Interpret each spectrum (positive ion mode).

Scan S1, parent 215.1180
55.0552 27 [C4H7+], 82.0674 18, 91.0549 100 [C7H7+]
97.0387 29 [C4H5N2O+], 103.0566 21, 109.0753 22 [C6H9N2+]
116.0583 19, 123.0548 43 [C6H7N2O+ (C7H8 lost)], 130.0649 43 [C9H8N+ (C4H7NO lost)]
131.0563 19, 131.0728 21, 145.0607 24
171.0919 22 [C11H11N2+ (C2H4O lost)], 200.0910 23
Ion formula probably C13H15N2O+. (p = 0.59). Elutes at 1.6 min.
Possible structures for C13H14N2O [M+H]+ (probability): 1-benzyl-4H-pyridine-3-carboxamide, NC(=O)C1=CN(Cc2ccccc2)C=CC1 (0.14) | something else (0.86)

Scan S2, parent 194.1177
55.0553 22 [C4H7+], 56.0507 15 [C3H6N+], 66.0452 13
67.0506 22, 71.0680 9, 82.0638 30 [C5H8N+]
91.0536 100 [C7H7+], 115.0543 52 [C9H7+ (C2H9NO2 lost)], 116.0538 17
145.0721 16, 155.0721 11, 161.0930 13
180.0618 10, 180.0806 21
Ion formula probably C11H16NO2+. (p = 0.88). Elutes at 1.6 min.

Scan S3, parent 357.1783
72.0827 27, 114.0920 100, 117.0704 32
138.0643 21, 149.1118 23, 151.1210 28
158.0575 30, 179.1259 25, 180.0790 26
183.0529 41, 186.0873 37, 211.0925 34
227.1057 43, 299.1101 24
By mass alone: 117.0704 C9H9+. Elutes at 1.6 min.

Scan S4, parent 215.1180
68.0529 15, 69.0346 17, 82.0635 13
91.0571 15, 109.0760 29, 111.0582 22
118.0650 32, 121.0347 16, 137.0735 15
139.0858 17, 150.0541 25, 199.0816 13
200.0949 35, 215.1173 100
Ion formula probably C13H15N2O+. Elutes at 1.6 min.

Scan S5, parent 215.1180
56.0480 33 [C3H6N+], 70.0663 34 [C4H8N+], 91.0548 100 [C7H7+]
103.0540 44 [C8H7+], 109.0783 33, 115.0543 51 [C9H7+]
116.0628 30, 123.0540 62 [C6H7N2O+ (C7H8 lost)], 128.0591 36
130.0660 23 [C9H8N+ (C4H7NO lost)], 131.0497 22 [C9H7O+ (C4H8N2 lost)], 146.1033 31
199.0854 27 [C12H11N2O+ (CH4 lost)], 200.0944 27
C13H15N2O+; most likely C13H14N2O as [M+H]+. No structure assigned. A better scan would help confirm this. (p = 0.89). Elutes at 1.6 min.

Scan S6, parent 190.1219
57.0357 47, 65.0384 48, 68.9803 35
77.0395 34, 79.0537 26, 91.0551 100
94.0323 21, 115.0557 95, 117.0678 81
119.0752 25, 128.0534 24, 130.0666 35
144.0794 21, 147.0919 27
Ion formula probably C12H16NO+. Much of the strong signal is not assigned to this ion. Elutes at 1.7 min.

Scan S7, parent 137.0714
51.0239 66 [C4H3+ (C3H6N2O lost)], 53.0384 99 [C4H5+ (C3H4N2O lost)], 54.0337 100 [C3H4N+ (C4H5NO lost)]
55.0421 36, 64.0158 40, 65.0397 53 [C5H5+ (C2H4N2O lost)]
67.0180 17 [C4H3O+ (C3H6N2 lost)], 67.0404 42, 67.0521 16
81.0447 56 [C4H5N2+ (C3H4O lost)], 81.0634 20, 82.0641 43 [C5H8N+ (C2HNO lost)]
110.0589 70 [C6H8NO+ (HCN lost)], 122.0564 16
Ion formula probably C7H9N2O+. (p = 0.78). Elutes at 1.7 min.

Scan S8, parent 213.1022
53.0385 6 [C4H5+], 67.0547 5 [C5H7+], 91.0516 11
105.0424 9, 107.0608 78 [C6H7N2+], 115.0548 10 [C9H7+ (C4H6N2O lost)]
120.0763 7, 130.0657 6 [C9H8N+ (C4H5NO lost)], 132.0823 7
135.0563 100 [C7H7N2O+ (C6H6 lost)], 136.0618 12, 185.1010 7
195.0607 7, 213.1033 45 [C13H13N2O+ precursor]
C13H13N2O+; most likely C13H12N2O as [M+H]+. No structure assigned. A better scan would help confirm this. (p = 0.83). Elutes at 1.7 min.

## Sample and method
Species: Antarctic bacteria
Mass spectrometer: Agilent QTOF
Sample metadata: treatment: sodium nitroprusside (SNP); medium: YES
Study: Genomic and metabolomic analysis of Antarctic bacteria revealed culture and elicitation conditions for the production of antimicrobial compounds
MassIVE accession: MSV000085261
